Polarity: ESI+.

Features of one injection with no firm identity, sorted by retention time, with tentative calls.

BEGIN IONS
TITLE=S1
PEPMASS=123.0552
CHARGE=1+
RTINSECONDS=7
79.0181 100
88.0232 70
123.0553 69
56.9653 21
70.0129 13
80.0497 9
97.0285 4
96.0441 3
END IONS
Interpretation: C6H7N2O+; most likely C6H6N2O as [M+H]+. No structure assigned.

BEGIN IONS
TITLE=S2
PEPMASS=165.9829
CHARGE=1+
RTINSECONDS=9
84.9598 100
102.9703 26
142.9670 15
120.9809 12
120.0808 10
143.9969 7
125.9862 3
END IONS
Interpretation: Reads as inorganic or metal-containing ion.

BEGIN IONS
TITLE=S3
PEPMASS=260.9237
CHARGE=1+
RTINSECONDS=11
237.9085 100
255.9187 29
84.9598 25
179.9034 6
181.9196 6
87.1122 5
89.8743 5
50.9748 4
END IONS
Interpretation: Reads as inorganic or metal-containing ion.

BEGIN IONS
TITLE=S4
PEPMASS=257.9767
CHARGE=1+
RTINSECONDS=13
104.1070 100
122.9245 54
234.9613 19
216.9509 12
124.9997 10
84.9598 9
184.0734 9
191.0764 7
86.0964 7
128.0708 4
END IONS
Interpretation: Reads as inorganic or metal-containing ion. A better scan would help confirm this.

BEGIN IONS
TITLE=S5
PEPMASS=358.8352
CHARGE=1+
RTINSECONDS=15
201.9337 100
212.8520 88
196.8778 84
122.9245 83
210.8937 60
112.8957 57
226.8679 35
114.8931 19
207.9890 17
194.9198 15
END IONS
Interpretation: Reads as inorganic or metal-containing ion.

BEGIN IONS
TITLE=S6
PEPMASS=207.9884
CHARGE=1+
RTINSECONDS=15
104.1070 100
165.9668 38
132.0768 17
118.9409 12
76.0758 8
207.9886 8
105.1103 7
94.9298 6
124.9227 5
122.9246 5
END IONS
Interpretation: Unknown.

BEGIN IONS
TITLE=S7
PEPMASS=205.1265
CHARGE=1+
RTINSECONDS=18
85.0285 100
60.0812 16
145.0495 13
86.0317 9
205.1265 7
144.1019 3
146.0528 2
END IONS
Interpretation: Composition C9H18NO4+; not identified further. Class: Carboxylic acids and derivatives. The selected precursor is its M+1 isotope peak.

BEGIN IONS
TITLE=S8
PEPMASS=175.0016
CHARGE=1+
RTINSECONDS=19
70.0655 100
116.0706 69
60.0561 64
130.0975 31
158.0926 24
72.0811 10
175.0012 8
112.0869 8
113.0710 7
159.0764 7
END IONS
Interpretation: No confident match or formula.

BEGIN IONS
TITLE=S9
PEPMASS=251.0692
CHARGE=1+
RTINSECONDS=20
126.0220 100 C2H8NO3S+
122.0271 26 C3H8NO2S+
84.0445 24 C4H6NO+
169.0608 22 C7H9N2O3+
130.0499 17 C5H8NO3+
112.0216 11 C5H6NS+
118.0863 9 C5H12NO2+
119.0898 8 C6H15S+
215.0484 7 C8H11N2O3S+
108.0114 6 C2H6NO2S+
END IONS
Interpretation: Tentatively gamma-Glutamylcysteine, NC(CCC(=O)NC(CS)C(=O)O)C(=O)O (C8H14N2O5S, [M+H]+).
Chance of each structure for C8H14N2O5S [M+H]+: 0.59 gamma-Glutamylcysteine, NC(CCC(=O)NC(CS)C(=O)O)C(=O)O; 0.41 other

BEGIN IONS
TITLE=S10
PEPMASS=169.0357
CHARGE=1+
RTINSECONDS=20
169.0357 100 C5H5N4O3+ (precursor)
141.0407 23 C4H5N4O2+
126.0299 20 C4H4N3O2+
150.0551 8
152.0091 8
95.0604 7
124.0871 6
98.0350 3 C3H4N3O+
152.0702 3
124.0396 3
END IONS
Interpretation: Tentatively Uric acid, O=c1[nH]c(=O)c2[nH]c(O)nc2[nH]1 (C5H4N4O3, [M+H]+). Class: Imidazopyrimidines.
Chance of each structure for C5H4N4O3 [M+H]+: 0.59 Uric acid, O=c1[nH]c(=O)c2[nH]c(O)nc2[nH]1; 0.12 2,4-dihydro-1H-pyrazolo[4,3-d]pyrimidine-3,5,7-trione, O=c1[nH]c(=O)c2[nH][nH]c(=O)c2[nH]1; 0.04 3-hydroxy-7,9-dihydropurine-2,8-dione, O=c1[nH]c2cnc(=O)n(O)c2[nH]1; 0.03 (2,4,6-trioxo-1,3-diazinan-5-yl)cyanamide, N#CNC1C(=O)NC(=O)NC1=O; 0.22 other

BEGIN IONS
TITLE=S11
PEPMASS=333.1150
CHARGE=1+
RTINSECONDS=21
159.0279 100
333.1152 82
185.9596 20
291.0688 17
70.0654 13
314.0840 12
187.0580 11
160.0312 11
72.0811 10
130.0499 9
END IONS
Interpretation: Precursor loses C3H6 to 291.0688, C6H10O4 to 187.0580. By mass alone: 130.0499 C5H8NO3+, 72.0811 C4H10N+, 70.0654 C4H8N+.

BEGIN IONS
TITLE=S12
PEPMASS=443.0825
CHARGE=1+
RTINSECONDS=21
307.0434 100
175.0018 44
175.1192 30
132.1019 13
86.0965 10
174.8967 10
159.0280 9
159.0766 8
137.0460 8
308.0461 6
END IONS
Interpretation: By mass alone: 159.0766 C6H11N2O3+, 137.0460 C5H5N4O+, 132.1019 C6H14NO2+, 86.0965 C5H12N+.

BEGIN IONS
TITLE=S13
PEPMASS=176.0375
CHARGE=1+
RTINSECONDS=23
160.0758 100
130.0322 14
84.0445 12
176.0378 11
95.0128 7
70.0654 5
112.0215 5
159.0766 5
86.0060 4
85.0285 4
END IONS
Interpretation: Composition C6H10NO3S+; not identified further. Much of the strong signal is not assigned to this ion.

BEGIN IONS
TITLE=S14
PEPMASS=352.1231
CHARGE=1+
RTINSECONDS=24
220.9985 100
160.0757 74 C10H10NO+
179.0338 67 C9H7O4+
239.0090 60
151.0394 34 C8H7O3+
193.0035 34
316.1018 31 C13H18NO8+
196.0609 29
211.0149 25
178.0501 24 C9H8NO3+
END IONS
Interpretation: C13H22NO10+; most likely C13H21NO10 as [M+H]+. No structure assigned.
Chance of each structure for C13H21NO10 [M+H]+: 0.30 N-Acetyl-9-O-acetylneuraminic acid, CC(=O)NC1C(O)CC(O)(C(=O)O)OC1C(O)C(O)COC(C)=O; 0.11 7-O-Acetyl-N-acetylneuraminic acid, CC(=O)NC1C(O)CC(O)(C(=O)O)OC1C(OC(C)=O)C(O)CO; 0.06 CC(=O)NC1C(OC(C)=O)CC(O)(C(=O)O)OC1C(O)C(O)CO; 0.03 CC(=O)NC1C(O)CC(O)(C(=O)OC(C)=O)OC1C(O)C(O)CO; 0.50 other

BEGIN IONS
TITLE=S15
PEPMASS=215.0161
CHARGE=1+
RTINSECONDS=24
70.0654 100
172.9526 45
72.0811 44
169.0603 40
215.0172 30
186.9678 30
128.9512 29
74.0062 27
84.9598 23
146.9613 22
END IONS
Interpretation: No confident match or formula.
